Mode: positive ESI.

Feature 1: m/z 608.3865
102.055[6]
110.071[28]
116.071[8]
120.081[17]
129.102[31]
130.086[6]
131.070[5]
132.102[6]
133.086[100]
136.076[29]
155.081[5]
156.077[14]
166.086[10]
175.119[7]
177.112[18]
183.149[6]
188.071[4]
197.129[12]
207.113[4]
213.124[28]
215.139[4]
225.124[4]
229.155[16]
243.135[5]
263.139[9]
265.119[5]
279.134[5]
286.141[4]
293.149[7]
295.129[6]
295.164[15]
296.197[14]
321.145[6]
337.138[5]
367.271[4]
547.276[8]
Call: Ion formula probably C26H58NO14+. A better scan would help confirm this. tR 180 s.
Annotated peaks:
- 131.070 = C6H11O3+
- 133.086 = C6H13O3+
- 166.086 = C9H12NO2+
- 177.112 = C8H17O4+
- 188.071 = C11H10NO2+
- 296.197 = C17H28O4+•

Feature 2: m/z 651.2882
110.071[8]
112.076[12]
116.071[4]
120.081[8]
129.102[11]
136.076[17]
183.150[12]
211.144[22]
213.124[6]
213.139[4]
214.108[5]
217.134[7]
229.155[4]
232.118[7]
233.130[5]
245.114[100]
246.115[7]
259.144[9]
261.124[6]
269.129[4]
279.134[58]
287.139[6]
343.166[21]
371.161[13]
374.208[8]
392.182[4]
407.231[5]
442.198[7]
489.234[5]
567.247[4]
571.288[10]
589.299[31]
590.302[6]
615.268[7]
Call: Fragments with one fitting formula: 136.076 C8H10NO+, 112.076 C6H10NO+, 110.071 C5H8N3+. tR 179 s.

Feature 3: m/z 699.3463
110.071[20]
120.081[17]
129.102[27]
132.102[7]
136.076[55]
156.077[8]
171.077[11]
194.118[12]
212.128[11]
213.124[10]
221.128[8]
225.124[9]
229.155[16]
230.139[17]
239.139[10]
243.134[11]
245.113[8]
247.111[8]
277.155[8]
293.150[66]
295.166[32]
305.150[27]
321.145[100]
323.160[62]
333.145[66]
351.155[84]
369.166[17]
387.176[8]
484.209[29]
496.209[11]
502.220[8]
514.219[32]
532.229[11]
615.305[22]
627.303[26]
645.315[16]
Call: Neutral losses: 3 H2O to 645.315. Fragments with one fitting formula: 171.077 C7H11N2O3+, 156.077 C6H10N3O2+, 136.076 C8H10NO+, 132.102 C6H14NO2+, 110.071 C5H8N3+. tR 179 s.

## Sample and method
Organism: Methylibium sp. YR605
Instrument: Q Exactive
Strain: Methylibium sp. YR605
Extract: methanol-water (1:1)
Material: culture supernatant
Medium: R2A
Method: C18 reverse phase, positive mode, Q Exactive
Dataset: Populus trees 153 microbial isolates
